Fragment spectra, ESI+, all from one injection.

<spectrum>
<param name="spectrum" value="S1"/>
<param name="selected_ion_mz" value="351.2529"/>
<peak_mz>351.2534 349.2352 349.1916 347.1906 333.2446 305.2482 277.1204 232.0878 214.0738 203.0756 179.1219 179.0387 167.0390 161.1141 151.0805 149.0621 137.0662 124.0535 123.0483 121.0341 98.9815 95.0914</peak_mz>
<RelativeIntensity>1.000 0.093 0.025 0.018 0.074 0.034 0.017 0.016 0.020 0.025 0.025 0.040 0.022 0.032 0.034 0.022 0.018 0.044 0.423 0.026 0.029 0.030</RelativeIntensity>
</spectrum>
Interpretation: Losses from the precursor: H2O to 333.2446. The ion is C19H36NaO4+. Another ion of the same compound would help confirm this. Retention time: 6.6 min.

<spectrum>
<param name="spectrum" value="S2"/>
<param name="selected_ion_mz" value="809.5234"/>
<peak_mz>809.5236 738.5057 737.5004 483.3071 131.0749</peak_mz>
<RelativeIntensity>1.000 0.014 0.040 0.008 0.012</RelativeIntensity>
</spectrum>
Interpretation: Tentative composition C39H78NaO15+. Another ion of the same compound would help confirm this. Estimated probability 0.72. Retention time: 6.6 min.

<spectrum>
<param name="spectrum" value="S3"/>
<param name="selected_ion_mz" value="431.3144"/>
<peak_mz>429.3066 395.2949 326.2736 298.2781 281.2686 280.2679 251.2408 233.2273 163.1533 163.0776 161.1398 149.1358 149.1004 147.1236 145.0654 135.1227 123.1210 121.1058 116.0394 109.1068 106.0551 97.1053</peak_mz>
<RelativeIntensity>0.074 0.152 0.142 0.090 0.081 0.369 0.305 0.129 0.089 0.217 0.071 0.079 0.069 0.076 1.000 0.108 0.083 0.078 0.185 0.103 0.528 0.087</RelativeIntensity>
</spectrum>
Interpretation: Losses from the precursor: 2 H2O to 395.2949. C22H43N2O6+; most likely C22H42N2O6 as [M+H]+. No structure assigned. Likely class: Carboxylic acids and derivatives. A better scan would help confirm this. Estimated probability 0.88. Retention time: 6.7 min.
Chance of each structure for C22H42N2O6 [M+H]+: 24% N-3-hydroxy-13-methyl-hexadecanoyl glycyl-serine, CC(C)CCCCCCCCCCCC(O)CC(=O)NCC(=O)NC(CO)C(=O)O | 3% CCCC(C)CCCCCCCCCC(O)CC(=O)NCC(=O)NC(CO)C(=O)O | 73% other

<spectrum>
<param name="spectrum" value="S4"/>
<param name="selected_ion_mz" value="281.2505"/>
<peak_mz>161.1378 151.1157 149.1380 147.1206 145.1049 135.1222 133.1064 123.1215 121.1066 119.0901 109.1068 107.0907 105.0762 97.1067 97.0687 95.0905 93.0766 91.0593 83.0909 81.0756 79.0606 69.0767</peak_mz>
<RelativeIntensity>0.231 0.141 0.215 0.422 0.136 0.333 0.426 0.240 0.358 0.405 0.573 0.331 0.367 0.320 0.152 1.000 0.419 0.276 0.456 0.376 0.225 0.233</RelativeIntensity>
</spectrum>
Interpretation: The ion is C18H33O2+. Much of the strong signal is not assigned to this ion. Retention time: 6.8 min.

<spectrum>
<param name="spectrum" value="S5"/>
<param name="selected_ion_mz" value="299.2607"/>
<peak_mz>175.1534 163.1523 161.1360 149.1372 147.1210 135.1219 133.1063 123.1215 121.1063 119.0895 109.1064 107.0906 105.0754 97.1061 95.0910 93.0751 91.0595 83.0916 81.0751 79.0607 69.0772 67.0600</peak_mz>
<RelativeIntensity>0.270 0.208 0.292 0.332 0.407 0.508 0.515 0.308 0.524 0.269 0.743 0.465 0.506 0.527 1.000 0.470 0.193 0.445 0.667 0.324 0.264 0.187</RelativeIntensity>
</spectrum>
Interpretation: The ion is C18H35O3+. A better scan would help confirm this. Much of the strong signal is not assigned to this ion. Retention time: 6.8 min.

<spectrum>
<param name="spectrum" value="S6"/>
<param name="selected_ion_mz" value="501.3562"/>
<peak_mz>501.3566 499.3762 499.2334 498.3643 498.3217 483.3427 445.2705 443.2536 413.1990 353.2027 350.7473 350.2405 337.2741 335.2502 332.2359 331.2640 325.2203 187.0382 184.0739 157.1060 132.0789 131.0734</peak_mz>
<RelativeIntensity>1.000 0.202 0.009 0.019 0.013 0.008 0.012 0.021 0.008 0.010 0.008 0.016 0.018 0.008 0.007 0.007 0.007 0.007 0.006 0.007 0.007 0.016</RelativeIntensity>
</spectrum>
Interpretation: Tentative composition C29H50NaO5+. Another ion of the same compound would help confirm this. Retention time: 6.8 min.

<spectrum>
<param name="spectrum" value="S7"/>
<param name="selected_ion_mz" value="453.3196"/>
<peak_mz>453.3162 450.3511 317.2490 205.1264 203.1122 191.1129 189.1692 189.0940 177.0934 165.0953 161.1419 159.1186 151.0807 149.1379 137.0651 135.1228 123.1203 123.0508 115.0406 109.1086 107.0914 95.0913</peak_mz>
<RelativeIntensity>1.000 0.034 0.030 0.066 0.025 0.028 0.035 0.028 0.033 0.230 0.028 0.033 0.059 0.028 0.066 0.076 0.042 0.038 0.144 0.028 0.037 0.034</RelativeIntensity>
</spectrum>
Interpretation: Low-mass fragments fit 161.1419 C6H17N4O+, 159.1186 C12H15+. No confident formula. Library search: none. Retention time: 6.9 min.

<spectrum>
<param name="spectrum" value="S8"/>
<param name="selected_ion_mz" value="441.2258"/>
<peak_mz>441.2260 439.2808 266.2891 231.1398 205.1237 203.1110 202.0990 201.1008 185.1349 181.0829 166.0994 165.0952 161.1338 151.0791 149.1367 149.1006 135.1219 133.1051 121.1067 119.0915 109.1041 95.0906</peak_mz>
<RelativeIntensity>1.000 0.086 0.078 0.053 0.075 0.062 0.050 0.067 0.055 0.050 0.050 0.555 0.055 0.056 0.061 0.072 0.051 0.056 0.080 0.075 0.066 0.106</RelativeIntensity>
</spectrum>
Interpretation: The ion is C24H34NaO6+. A better scan would help confirm this. Retention time: 7.0 min.

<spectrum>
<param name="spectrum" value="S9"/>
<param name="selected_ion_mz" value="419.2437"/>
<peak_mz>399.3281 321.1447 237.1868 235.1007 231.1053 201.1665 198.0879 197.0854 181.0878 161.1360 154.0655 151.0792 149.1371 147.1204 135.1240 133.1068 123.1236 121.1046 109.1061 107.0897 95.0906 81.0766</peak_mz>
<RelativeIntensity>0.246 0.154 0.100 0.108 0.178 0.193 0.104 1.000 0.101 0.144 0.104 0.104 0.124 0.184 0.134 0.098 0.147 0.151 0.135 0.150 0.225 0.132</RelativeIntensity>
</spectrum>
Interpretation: Tentative composition C24H35O6+. A better scan would help confirm this. Much of the strong signal is not assigned to this ion. Retention time: 7.0 min.

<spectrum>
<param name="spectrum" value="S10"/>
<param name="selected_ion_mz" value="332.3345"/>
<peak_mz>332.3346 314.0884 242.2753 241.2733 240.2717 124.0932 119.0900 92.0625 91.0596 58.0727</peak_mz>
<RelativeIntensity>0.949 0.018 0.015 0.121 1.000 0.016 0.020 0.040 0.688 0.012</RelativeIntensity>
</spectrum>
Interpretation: [M]+ of C23H42N; probably Benzyl-dimethyl-tetradecylammonium, CCCCCCCCCCCCCC[N+](C)(C)Cc1ccccc1 or a near isomer. Likely class: Benzene and substituted derivatives. A better scan would help confirm this. Estimated probability 0.81. Retention time: 7.0 min.
Chance of each structure for C23H42N [M]+: 81% Benzyl-dimethyl-tetradecylammonium, CCCCCCCCCCCCCC[N+](C)(C)Cc1ccccc1 | 19% other

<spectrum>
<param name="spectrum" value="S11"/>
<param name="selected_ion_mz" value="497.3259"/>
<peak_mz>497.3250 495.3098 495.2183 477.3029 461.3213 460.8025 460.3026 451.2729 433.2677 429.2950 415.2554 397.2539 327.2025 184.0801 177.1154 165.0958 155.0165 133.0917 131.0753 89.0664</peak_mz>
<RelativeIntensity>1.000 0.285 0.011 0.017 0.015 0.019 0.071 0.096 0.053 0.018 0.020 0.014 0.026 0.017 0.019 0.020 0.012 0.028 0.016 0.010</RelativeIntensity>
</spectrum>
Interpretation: Tentative composition C29H46NaO5+. A better scan would help confirm this. Retention time: 7.1 min.

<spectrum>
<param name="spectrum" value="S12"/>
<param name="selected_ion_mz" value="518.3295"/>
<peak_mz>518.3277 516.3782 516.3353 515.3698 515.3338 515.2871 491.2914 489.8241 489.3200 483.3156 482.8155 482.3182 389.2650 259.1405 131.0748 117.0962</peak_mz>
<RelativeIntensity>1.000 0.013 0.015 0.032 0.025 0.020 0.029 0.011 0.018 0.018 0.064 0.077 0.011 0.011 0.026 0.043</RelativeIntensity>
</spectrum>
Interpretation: Tentative composition C26H49NO7P+. A better scan would help confirm this. Retention time: 7.1 min.

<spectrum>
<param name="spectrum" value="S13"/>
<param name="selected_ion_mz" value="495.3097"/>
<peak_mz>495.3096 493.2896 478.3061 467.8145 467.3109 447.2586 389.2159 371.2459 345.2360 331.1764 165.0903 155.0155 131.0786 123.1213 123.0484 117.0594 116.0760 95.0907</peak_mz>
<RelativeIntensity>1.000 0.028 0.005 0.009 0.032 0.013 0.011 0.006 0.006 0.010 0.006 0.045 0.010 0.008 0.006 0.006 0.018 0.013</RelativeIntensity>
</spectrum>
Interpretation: The ion is C24H48O8P+. A better scan would help confirm this. Retention time: 7.2 min.

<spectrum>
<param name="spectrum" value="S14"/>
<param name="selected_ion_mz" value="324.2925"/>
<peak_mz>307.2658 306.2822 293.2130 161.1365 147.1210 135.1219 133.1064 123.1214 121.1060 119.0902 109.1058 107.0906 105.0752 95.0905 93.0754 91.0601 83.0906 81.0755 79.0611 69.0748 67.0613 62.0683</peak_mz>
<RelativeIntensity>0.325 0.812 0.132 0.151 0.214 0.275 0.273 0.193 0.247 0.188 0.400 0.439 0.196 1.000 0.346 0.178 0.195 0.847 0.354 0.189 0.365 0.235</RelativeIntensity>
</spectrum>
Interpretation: Losses from the precursor: NH3 to 307.2658, H2O to 306.2822. Tentative composition C20H38NO2+. A better scan would help confirm this. Much of the strong signal is not assigned to this ion. Retention time: 7.3 min.

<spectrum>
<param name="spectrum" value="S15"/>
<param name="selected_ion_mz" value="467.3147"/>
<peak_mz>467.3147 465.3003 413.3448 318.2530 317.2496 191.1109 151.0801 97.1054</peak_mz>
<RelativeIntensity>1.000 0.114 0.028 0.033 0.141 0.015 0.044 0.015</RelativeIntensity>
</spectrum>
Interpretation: Tentative composition C28H44NaO4+. A better scan would help confirm this. Retention time: 7.3 min.

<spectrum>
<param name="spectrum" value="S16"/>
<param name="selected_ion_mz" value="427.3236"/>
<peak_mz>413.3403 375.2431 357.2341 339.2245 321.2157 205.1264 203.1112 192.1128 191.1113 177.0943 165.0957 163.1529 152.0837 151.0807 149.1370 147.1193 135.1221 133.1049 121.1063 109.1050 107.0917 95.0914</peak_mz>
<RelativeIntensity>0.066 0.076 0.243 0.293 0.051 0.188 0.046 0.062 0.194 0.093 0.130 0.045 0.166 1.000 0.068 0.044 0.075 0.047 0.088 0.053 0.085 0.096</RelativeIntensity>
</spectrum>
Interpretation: Tentative composition C28H43O3+. Much of the strong signal is not assigned to this ion. Retention time: 7.3 min.

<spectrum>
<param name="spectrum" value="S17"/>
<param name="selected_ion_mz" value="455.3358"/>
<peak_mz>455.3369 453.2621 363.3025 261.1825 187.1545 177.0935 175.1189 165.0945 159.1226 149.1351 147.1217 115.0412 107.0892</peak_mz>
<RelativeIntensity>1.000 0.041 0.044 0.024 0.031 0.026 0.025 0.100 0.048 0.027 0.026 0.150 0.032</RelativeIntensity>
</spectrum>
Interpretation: The ion is C24H48NaO6+. A better scan would help confirm this. Retention time: 7.4 min.

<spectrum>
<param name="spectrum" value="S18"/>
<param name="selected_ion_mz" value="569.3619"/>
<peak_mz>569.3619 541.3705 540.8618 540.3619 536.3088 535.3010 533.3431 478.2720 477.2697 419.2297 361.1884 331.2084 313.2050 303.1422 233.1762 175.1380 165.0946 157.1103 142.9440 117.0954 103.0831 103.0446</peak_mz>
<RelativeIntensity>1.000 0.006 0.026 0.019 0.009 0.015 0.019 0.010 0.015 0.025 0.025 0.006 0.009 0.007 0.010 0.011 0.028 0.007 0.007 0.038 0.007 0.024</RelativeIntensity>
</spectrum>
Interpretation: Losses from the precursor: CO to 541.3705, 2 H2O to 533.3431. No confident formula. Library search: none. Retention time: 7.4 min.

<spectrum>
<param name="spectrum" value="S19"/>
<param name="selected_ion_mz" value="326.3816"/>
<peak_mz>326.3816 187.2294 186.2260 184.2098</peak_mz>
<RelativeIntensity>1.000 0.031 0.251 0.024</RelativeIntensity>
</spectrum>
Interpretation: Tentative composition C22H48N+. A better scan would help confirm this. Retention time: 7.4 min.

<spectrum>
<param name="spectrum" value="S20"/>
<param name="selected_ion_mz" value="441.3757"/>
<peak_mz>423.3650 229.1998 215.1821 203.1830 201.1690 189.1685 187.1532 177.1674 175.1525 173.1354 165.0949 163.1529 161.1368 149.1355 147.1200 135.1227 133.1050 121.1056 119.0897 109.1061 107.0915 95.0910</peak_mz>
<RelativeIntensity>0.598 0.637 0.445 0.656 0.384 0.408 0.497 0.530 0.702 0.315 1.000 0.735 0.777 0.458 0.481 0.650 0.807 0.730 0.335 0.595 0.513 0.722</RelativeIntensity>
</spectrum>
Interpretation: Losses from the precursor: H2O to 423.3650. The ion is C30H49O2+. A better scan would help confirm this. Much of the strong signal is not assigned to this ion. Retention time: 7.6 min.

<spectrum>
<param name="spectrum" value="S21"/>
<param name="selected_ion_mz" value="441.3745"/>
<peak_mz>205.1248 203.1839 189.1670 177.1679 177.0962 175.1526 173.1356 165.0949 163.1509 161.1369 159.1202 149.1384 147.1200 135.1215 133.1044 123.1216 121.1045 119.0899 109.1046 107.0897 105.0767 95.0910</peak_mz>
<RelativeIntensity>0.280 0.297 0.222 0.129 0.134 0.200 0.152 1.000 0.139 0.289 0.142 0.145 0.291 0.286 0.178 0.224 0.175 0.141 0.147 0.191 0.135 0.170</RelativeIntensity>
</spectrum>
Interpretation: Tentative composition C30H49O2+. Much of the strong signal is not assigned to this ion. Retention time: 7.7 min.

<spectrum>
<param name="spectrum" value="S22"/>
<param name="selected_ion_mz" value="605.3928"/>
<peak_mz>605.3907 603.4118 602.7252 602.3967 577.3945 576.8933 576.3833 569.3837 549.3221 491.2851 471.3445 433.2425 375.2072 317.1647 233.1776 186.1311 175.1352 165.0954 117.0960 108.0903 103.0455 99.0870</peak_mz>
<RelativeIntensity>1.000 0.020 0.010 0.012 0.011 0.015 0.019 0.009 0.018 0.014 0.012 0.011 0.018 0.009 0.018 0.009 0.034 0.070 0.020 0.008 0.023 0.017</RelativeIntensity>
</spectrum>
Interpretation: Losses from the precursor: CO to 577.3945. No confident formula. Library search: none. Retention time: 7.8 min.

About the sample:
Source: Mus musculus
Mass spectrometer: impact
Preparation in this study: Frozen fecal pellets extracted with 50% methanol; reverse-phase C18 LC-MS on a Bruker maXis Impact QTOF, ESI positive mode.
Treatment: uninfected control
Material: feces
Health: healthy
Method: LC-MS C18 positive ESI, maXis Impact
Infection phase: post
Time: day 3 post-infection
Extract: 50% methanol
Latitude and longitude as deposited: 32.84 N, 117.26 W
